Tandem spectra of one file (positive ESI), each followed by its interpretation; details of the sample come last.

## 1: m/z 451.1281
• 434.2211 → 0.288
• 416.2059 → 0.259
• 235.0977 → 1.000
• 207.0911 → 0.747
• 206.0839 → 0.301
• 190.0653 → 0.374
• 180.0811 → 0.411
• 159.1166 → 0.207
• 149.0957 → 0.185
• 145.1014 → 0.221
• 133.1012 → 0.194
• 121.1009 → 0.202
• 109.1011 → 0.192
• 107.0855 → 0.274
Tentative composition C22H20ClN6O3+. Estimated probability 0.56. Eluted at 9.2 min.
Annotated peaks: 235.0977: C14H11N4+; 207.0911: C14H11N2+; 206.0839: C14H10N2+•; 190.0653: C14H8N+; 180.0811: C13H10N+; 159.1166: C12H15+; 149.0957: C10H13O+; 145.1014: C11H13+; 133.1012: C10H13+; 121.1009: C9H13+; 109.1011: C8H13+; 107.0855: C8H11+

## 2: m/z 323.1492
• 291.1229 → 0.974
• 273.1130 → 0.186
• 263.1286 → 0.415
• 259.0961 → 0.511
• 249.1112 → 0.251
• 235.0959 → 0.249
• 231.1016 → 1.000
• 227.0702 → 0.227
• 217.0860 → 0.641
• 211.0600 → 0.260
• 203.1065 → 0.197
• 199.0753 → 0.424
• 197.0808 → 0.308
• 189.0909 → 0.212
[M+H]+ of C17H22O6; a weak lead is COC(=O)CCC(C)=CCC1=C(C)C(=O)C(OC)=C(OC)C1=O or something close to it. Estimated probability 0.51. Eluted at 9.5 min.
Annotated peaks: 291.1229: C16H19O5+; 273.1130: C16H17O4+; 263.1286: C15H19O4+; 259.0961: C15H15O4+; 249.1112: C14H17O4+; 235.0959: C13H15O4+; 231.1016: C14H15O3+; 227.0702: C14H11O3+; 217.0860: C13H13O3+; 211.0600: C10H11O5+; 203.1065: C13H15O2+; 197.0808: C10H13O4+; 189.0909: C12H13O2+
Candidates for C17H22O6 [M+H]+, with the chance of each: COC(=O)CCC(C)=CCC1=C(C)C(=O)C(OC)=C(OC)C1=O, p=35%; COC(=O)C1CCC(C2=C(C)C(=O)C(OC)=C(OC)C2=O)CC1, p=3%; not listed, p=62%

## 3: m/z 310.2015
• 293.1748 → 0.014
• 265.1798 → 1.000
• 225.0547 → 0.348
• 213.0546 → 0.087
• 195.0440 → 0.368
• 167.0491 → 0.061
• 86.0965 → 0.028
Tentative composition C17H28NO4+. Estimated probability 0.79. Eluted at 9.5 min.
Annotated peaks: 265.1798: C16H25O3+; 167.0491: C12H7O+

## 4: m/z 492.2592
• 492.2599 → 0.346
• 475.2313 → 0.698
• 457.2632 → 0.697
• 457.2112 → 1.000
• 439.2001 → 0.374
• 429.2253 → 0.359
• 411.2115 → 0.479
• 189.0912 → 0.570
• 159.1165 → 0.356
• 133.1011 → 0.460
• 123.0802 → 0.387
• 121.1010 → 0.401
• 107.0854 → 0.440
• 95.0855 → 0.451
Ion C26H38NO8+, likely [M+NH4]+ of C26H34O8; structure open. Estimated probability 0.90. Eluted at 8.8 min.
Annotated peaks: 492.2599: precursor; 475.2313: C26H35O8+; 189.0912: C12H13O2+; 159.1165: C12H15+; 133.1011: C10H13+; 123.0802: C8H11O+; 121.1010: C9H13+; 107.0854: C8H11+; 95.0855: C7H11+

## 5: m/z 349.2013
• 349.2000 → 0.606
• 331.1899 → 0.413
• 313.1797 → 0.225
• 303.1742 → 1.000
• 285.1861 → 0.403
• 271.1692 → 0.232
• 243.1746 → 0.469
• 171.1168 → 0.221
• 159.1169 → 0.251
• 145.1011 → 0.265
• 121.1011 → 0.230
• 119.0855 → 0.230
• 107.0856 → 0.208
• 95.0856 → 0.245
Ion C20H29O5+, likely [M+H]+ of C20H28O5; structure open. Estimated probability 0.87. Eluted at 9.5 min.
Annotated peaks: 349.2000: precursor; 331.1899: C20H27O4+; 313.1797: C20H25O3+; 271.1692: C18H23O2+; 243.1746: C17H23O+; 171.1168: C13H15+; 159.1169: C12H15+; 145.1011: C11H13+; 121.1011: C9H13+; 119.0855: C9H11+; 107.0856: C8H11+; 95.0856: C7H11+

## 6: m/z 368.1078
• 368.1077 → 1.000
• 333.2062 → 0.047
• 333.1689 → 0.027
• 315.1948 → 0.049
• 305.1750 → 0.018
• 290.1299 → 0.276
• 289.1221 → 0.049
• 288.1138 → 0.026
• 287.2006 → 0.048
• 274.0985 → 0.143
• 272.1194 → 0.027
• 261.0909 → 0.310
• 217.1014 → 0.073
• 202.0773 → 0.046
[M+H]+ of C16H18FN3O4S; a weak lead is CC(C)c1nc(N(C)S(C)(=O)=O)nc(-c2ccc(F)cc2)c1C(=O)O or something close to it. Estimated probability 0.50. Eluted at 9.0 min.
Annotated peaks: 368.1077: precursor; 290.1299: C15H17FN3O2+; 289.1221: C15H16FN3O2+•; 288.1138: C15H15FN3O2+; 274.0985: C14H13FN3O2+; 272.1194: C15H15FN3O+; 261.0909: C10H17N2O4S+; 202.0773: C11H9FN3+
Candidates for C16H18FN3O4S [M+H]+, with the chance of each: CC(C)c1nc(N(C)S(C)(=O)=O)nc(-c2ccc(F)cc2)c1C(=O)O, p=28%; not listed, p=72%

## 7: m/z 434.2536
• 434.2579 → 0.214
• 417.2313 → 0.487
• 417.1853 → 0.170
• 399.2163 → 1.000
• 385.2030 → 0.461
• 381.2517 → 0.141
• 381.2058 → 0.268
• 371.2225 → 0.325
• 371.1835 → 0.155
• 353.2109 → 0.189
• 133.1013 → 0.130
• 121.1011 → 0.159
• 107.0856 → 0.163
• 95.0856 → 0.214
Ion C24H36NO6+, likely [M+NH4]+ of C24H32O6; structure open. Estimated probability 0.85. Eluted at 9.3 min.
Annotated peaks: 434.2579: precursor; 399.2163: C24H31O5+; 381.2517: C21H35NO5+•; 381.2058: C24H29O4+; 371.2225: C23H31O4+; 353.2109: C23H29O3+; 133.1013: C10H13+; 121.1011: C9H13+; 107.0856: C8H11+; 95.0856: C7H11+
Candidates for C24H32O6 [M+NH4]+, with the chance of each: Terreustoxin H, C=C1CC2C3(C)CCC(=O)C(C)(C)C3C(O)C(=O)C2(C)C2C(=O)OC(C)C(=O)C12C, p=5%; Okilactomycin, C=C1C(=O)C2(C)C(=O)OC34CC(C)C(C(=O)O)=CC3CCCC(C)CC(C)C1OC24, p=4%; Atranone C, CC1=CCC2=C(C(C)C)CC(=O)OC2(C)CCC(C)=C2OC(=O)C3C2C1OC3(C)O, p=4%; not listed, p=87%

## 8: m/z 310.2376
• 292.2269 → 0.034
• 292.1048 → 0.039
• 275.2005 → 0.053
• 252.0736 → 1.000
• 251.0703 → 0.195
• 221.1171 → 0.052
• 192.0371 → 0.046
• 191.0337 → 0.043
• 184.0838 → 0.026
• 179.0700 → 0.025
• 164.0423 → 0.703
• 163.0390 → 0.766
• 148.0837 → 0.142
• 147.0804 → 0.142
Tentative composition C18H32NO3+. Some main peaks are unassigned, so the spectrum may be mixed. Eluted at 9.2 min.

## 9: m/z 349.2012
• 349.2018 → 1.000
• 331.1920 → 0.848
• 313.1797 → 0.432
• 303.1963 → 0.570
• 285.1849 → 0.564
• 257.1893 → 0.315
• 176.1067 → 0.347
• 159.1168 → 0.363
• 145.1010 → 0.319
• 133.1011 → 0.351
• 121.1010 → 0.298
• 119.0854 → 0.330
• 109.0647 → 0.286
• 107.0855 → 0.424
Ion C20H29O5+, likely [M+H]+ of C20H28O5; structure open. Estimated probability 0.91. Eluted at 9.0 min.
Annotated peaks: 349.2018: precursor; 313.1797: C20H25O3+; 303.1963: C19H27O3+; 285.1849: C19H25O2+; 257.1893: C18H25O+; 159.1168: C12H15+; 145.1010: C11H13+; 133.1011: C10H13+; 121.1010: C9H13+; 119.0854: C9H11+; 109.0647: C7H9O+; 107.0855: C8H11+

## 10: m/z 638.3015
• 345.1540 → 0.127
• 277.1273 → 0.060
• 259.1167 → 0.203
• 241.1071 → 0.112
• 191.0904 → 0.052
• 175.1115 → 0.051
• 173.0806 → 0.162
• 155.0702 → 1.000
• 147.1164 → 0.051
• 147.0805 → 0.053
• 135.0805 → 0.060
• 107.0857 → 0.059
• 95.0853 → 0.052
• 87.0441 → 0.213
[M+NH4]+ of C28H44O15, probably CC(O)CC(=O)OC(C)CC(=O)OC(C)CC(=O)OC(C)CC(=O)OC(C)CC(=O)OC(C)CC(=O)OC(C)CC(=O)O. Class: Carboxylic acids and derivatives. Estimated probability 0.71. Eluted at 8.9 min.
Annotated peaks: 345.1540: C16H25O8+; 277.1273: C12H21O7+; 259.1167: C12H19O6+; 241.1071: C12H17O5+; 191.0904: C8H15O5+; 175.1115: C12H15O+; 173.0806: C8H13O4+; 155.0702: C8H11O3+; 147.1164: C11H15+; 147.0805: C10H11O+; 135.0805: C9H11O+; 107.0857: C8H11+; 95.0853: C7H11+; 87.0441: C4H7O2+
Candidates for C28H44O15 [M+NH4]+, with the chance of each: CC(O)CC(=O)OC(C)CC(=O)OC(C)CC(=O)OC(C)CC(=O)OC(C)CC(=O)OC(C)CC(=O)OC(C)CC(=O)O, p=71%; not listed, p=29%

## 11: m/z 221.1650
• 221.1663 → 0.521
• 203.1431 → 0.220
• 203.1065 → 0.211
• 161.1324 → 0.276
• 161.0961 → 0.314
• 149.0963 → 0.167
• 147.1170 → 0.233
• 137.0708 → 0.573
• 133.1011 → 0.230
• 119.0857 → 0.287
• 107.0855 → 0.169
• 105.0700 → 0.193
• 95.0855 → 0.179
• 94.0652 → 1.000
Ranked ion formulas (unconfirmed): C13H21N2O+ 0.68. The first would be C13H20N2O as [M+H]+. If C13H21N2O+: assigned ions: 161.1324 C12H17+, 161.0961 C11H13O+, 149.0963 C10H13O+, 147.1170 C11H15+, 137.0708 C7H9N2O+, 133.1011 C10H13+, 119.0857 C9H11+, 107.0855 C8H11+, 105.0700 C8H9+, 95.0855 C7H11+, 94.0652 C6H8N+. Eluted at 9.1 min.

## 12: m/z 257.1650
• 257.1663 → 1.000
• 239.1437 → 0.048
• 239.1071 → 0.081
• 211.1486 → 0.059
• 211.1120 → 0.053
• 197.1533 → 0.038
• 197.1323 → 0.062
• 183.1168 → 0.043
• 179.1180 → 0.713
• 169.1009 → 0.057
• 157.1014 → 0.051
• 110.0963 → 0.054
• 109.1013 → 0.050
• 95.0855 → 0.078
Losses from the precursor: C6H6 to 179.1180. Ranked ion formulas (unconfirmed): C16H21N2O+ 0.65. The first would be C16H20N2O as [M+H]+. If C16H21N2O+: peaks explained: 211.1120 C15H15O+, 197.1323 C15H17+, 183.1168 C14H15+, 179.1180 C10H15N2O+, 169.1009 C13H13+, 157.1014 C12H13+, 110.0963 C7H12N+, 109.1013 C8H13+, 95.0855 C7H11+. Eluted at 8.9 min.

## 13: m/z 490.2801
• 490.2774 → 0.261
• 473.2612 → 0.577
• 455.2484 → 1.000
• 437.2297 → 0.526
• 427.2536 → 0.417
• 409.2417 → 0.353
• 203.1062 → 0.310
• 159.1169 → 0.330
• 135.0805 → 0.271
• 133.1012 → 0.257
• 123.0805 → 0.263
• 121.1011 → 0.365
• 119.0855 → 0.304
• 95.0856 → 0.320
Ion C27H40NO7+, likely [M+NH4]+ of C27H36O7; structure open. A better scan would help confirm this. Estimated probability 0.76. Eluted at 9.2 min.
Annotated peaks: 490.2774: precursor; 203.1062: C13H15O2+; 159.1169: C12H15+; 135.0805: C9H11O+; 133.1012: C10H13+; 123.0805: C8H11O+; 121.1011: C9H13+; 119.0855: C9H11+; 95.0856: C7H11+

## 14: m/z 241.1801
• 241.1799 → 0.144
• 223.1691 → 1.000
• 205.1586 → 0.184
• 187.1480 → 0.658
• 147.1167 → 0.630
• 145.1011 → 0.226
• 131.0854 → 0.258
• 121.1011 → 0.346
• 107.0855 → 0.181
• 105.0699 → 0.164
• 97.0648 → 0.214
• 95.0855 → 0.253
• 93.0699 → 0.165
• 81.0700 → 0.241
A weak lead: FA 14:2;O, C14H24O3, [M+H]+. Estimated probability 0.51. Eluted at 9.2 min.
Annotated peaks: 241.1799: precursor; 223.1691: C14H23O2+; 205.1586: C14H21O+; 187.1480: C14H19+; 147.1167: C11H15+; 145.1011: C11H13+; 131.0854: C10H11+; 121.1011: C9H13+; 107.0855: C8H11+; 105.0699: C8H9+; 97.0648: C6H9O+; 95.0855: C7H11+; 93.0699: C7H9+; 81.0700: C6H9+

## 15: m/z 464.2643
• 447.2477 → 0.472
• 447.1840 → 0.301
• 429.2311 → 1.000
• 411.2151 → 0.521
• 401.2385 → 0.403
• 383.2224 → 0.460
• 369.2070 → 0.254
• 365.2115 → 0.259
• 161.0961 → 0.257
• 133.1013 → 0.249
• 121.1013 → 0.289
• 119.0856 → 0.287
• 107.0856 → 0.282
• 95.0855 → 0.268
Ion C25H38NO7+, likely [M+NH4]+ of C25H34O7; structure open. Estimated probability 0.95. Eluted at 8.9 min.
Annotated peaks: 383.2224: C24H31O4+; 365.2115: C24H29O3+; 161.0961: C11H13O+; 133.1013: C10H13+; 121.1013: C9H13+; 119.0856: C9H11+; 107.0856: C8H11+; 95.0855: C7H11+

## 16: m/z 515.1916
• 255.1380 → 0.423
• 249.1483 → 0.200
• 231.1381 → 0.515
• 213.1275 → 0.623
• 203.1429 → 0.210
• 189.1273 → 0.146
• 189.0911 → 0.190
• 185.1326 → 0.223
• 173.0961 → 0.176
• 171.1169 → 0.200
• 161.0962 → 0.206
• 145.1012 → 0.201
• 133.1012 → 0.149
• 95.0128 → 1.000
Ion C27H31O10+, likely [M+H]+ of C27H30O10; structure open. Class: Prenol lipids. Estimated probability 0.76. Eluted at 9.0 min.
Annotated peaks: 255.1380: C17H19O2+; 249.1483: C15H21O3+; 231.1381: C15H19O2+; 213.1275: C15H17O+; 203.1429: C14H19O+; 189.1273: C13H17O+; 189.0911: C12H13O2+; 185.1326: C14H17+; 173.0961: C12H13O+; 171.1169: C13H15+; 161.0962: C11H13O+; 145.1012: C11H13+; 133.1012: C10H13+; 95.0128: C5H3O2+

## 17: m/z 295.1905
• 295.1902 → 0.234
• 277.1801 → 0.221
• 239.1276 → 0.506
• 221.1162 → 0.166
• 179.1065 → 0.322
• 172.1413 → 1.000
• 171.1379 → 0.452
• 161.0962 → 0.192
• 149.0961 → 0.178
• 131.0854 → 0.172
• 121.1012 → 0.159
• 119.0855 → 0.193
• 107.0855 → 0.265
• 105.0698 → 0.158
The ion is C17H27O4+. Estimated probability 0.99. Eluted at 9.1 min.
Annotated peaks: 295.1902: precursor; 277.1801: C17H25O3+; 239.1276: C13H19O4+; 221.1162: C13H17O3+; 179.1065: C11H15O2+; 171.1379: C10H19O2+; 161.0962: C11H13O+; 149.0961: C10H13O+; 131.0854: C10H11+; 121.1012: C9H13+; 119.0855: C9H11+; 107.0855: C8H11+; 105.0698: C8H9+

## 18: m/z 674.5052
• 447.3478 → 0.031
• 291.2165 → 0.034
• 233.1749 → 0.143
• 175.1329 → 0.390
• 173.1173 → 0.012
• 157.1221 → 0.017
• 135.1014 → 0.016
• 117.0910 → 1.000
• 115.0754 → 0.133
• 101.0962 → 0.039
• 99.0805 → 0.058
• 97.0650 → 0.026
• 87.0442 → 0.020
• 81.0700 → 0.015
[M+NH4]+ of C33H68O12, probably PPG (11), CC(O)COC(C)COC(C)COC(C)COC(C)COC(C)COC(C)COC(C)COC(C)COC(C)COC(C)CO. Class: Organooxygen compounds. Estimated probability 0.71. Eluted at 9.6 min.
Annotated peaks: 233.1749: C12H25O4+; 175.1329: C9H19O3+; 117.0910: C6H13O2+; 115.0754: C6H11O2+; 99.0805: C6H11O+
Candidates for C33H68O12 [M+NH4]+, with the chance of each: PPG (11), CC(O)COC(C)COC(C)COC(C)COC(C)COC(C)COC(C)COC(C)COC(C)COC(C)COC(C)CO, p=71%; not listed, p=29%

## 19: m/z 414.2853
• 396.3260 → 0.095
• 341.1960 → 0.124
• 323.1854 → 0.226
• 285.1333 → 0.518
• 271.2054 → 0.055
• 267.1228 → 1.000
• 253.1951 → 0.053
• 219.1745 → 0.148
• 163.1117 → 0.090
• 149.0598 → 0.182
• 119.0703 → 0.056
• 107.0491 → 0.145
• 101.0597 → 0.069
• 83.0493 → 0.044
The ion is C22H40NO6+. Eluted at 9.4 min.

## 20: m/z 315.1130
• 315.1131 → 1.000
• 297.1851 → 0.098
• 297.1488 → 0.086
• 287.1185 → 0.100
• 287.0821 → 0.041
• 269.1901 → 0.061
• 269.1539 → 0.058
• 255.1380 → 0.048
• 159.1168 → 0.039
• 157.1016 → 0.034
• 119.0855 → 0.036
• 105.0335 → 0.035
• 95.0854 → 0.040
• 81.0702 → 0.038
Losses from the precursor: CO to 287.1185, C2H4 to 287.0821. Low-mass fragments fit 159.1168 C12H15+, 157.1016 C12H13+, 119.0855 C9H11+, 95.0854 C7H11+, 81.0702 C6H9+. Eluted at 9.0 min.

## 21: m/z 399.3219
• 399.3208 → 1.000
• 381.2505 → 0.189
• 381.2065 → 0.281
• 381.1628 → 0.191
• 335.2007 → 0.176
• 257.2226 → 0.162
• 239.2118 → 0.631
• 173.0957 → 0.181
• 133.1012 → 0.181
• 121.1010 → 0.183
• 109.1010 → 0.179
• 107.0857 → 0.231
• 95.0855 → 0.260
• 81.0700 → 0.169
Tentative composition C22H43N2O4+. This spectrum alone may not be enough to confirm it. Estimated probability 0.61. Eluted at 9.6 min.
Annotated peaks: 399.3208: precursor; 257.2226: C14H29N2O2+; 239.2118: C14H27N2O+; 173.0957: C12H13O+; 133.1012: C10H13+; 121.1010: C9H13+; 109.1010: C8H13+; 107.0857: C8H11+; 95.0855: C7H11+; 81.0700: C6H9+

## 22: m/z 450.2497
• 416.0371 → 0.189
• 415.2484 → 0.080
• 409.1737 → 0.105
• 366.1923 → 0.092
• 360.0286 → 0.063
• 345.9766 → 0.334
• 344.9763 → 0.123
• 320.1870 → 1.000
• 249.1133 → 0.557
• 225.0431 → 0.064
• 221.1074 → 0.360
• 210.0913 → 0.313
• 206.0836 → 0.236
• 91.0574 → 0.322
Tentative composition C25H32N5O3+. Estimated probability 0.71. Eluted at 9.6 min.
Annotated peaks: 366.1923: C20H24N5O2+; 320.1870: C19H22N5+; 249.1133: C15H13N4+; 221.1074: C15H13N2+; 210.0913: C14H12NO+; 206.0836: C14H10N2+•
Candidates for C25H31N5O3 [M+H]+, with the chance of each: CCCCC(=O)N(Cc1ccc(-c2ccccc2-c2nnnn2C)cc1)C(C(=O)O)C(C)C, p=30%; CCCCC(=O)N(Cc1ccc(-c2ccccc2-c2nnn(C)n2)cc1)C(C(=O)O)C(C)C, p=10%; not listed, p=60%

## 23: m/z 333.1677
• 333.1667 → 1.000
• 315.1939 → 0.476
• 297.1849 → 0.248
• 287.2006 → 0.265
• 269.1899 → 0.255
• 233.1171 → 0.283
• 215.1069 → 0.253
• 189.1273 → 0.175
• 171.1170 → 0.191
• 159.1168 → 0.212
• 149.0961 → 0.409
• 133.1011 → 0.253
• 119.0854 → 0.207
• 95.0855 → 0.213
The ion is C17H26NaO5+. Another ion of the same compound would help confirm this. Estimated probability 0.95. Eluted at 9.1 min.
Annotated peaks: 333.1667: precursor; 233.1171: C14H17O3+; 215.1069: C14H15O2+; 189.1273: C13H17O+; 171.1170: C13H15+; 159.1168: C12H15+; 149.0961: C10H13O+; 133.1011: C10H13+; 119.0854: C9H11+; 95.0855: C7H11+

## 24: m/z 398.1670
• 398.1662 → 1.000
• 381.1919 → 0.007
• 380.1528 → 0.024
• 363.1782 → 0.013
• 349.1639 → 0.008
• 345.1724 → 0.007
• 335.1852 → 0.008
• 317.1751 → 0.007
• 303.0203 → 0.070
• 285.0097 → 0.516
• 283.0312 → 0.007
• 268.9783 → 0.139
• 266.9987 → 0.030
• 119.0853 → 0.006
Reads as siloxane background ion. Estimated probability 0.95. Eluted at 8.8 min.

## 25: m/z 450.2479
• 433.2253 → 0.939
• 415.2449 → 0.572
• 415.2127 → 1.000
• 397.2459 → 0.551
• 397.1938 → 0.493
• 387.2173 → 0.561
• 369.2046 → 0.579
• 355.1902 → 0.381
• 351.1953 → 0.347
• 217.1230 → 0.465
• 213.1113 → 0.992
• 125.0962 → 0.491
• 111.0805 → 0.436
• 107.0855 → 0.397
Tentative composition C24H36NO7+. A better scan would help confirm this. Estimated probability 0.87. Eluted at 8.9 min.
Annotated peaks: 397.2459: C21H35NO6+•; 387.2173: C23H31O5+; 355.1902: C22H27O4+; 351.1953: C23H27O3+; 217.1230: C14H17O2+; 213.1113: C11H17O4+; 125.0962: C8H13O+; 111.0805: C7H11O+; 107.0855: C8H11+

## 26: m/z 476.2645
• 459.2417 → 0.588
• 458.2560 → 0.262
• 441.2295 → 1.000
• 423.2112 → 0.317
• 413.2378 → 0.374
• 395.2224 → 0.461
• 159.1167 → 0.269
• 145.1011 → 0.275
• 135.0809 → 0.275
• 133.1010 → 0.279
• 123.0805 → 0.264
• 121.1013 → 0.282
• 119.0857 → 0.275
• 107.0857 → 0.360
Ion C26H38NO7+, likely [M+NH4]+ of C26H34O7; structure open. Estimated probability 0.76. Eluted at 8.8 min.
Annotated peaks: 395.2224: C25H31O4+; 159.1167: C12H15+; 145.1011: C11H13+; 135.0809: C9H11O+; 133.1010: C10H13+; 123.0805: C8H11O+; 121.1013: C9H13+; 119.0857: C9H11+; 107.0857: C8H11+

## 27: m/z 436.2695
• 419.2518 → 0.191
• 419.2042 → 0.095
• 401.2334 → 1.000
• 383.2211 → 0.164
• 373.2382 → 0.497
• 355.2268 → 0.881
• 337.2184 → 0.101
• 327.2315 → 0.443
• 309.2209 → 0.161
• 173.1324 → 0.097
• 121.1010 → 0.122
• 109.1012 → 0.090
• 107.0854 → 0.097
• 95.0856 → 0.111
The ion is C24H38NO6+. Estimated probability 1.00. Eluted at 9.5 min.
Annotated peaks: 383.2211: C24H31O4+; 373.2382: C23H33O4+; 355.2268: C23H31O3+; 327.2315: C22H31O2+; 309.2209: C22H29O+; 173.1324: C13H17+; 121.1010: C9H13+; 109.1012: C8H13+; 107.0854: C8H11+; 95.0856: C7H11+

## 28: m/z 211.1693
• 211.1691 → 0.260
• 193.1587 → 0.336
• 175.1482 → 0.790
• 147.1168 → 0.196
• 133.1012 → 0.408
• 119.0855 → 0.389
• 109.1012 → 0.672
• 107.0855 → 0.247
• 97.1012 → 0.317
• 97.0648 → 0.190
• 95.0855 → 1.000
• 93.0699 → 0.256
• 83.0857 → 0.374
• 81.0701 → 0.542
Probably FA 13:1;O, C13H24O3, as [M+H-H2O]+. Estimated probability 0.72. Eluted at 9.4 min.
Annotated peaks: 211.1691: precursor; 193.1587: C13H21O+; 175.1482: C13H19+; 147.1168: C11H15+; 133.1012: C10H13+; 109.1012: C8H13+; 107.0855: C8H11+; 97.1012: C7H13+; 97.0648: C6H9O+; 95.0855: C7H11+; 93.0699: C7H9+; 83.0857: C6H11+; 81.0701: C6H9+

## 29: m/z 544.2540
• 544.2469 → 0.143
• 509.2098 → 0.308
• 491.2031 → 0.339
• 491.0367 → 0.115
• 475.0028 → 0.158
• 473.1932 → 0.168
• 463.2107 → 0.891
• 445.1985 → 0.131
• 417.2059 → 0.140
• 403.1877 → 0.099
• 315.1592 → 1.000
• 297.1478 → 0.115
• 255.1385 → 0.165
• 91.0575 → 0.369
Not annotated. Eluted at 9.5 min.

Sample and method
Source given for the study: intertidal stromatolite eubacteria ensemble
Instrument: Q Exactive
Study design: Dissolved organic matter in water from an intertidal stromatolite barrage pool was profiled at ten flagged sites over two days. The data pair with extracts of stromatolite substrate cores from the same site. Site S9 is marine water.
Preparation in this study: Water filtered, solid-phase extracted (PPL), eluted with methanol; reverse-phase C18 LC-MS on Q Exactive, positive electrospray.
Site: S1
Method: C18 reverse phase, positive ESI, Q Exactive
Material: pool water (dissolved organic matter)
Setting: stromatolite barrage pool
Dataset: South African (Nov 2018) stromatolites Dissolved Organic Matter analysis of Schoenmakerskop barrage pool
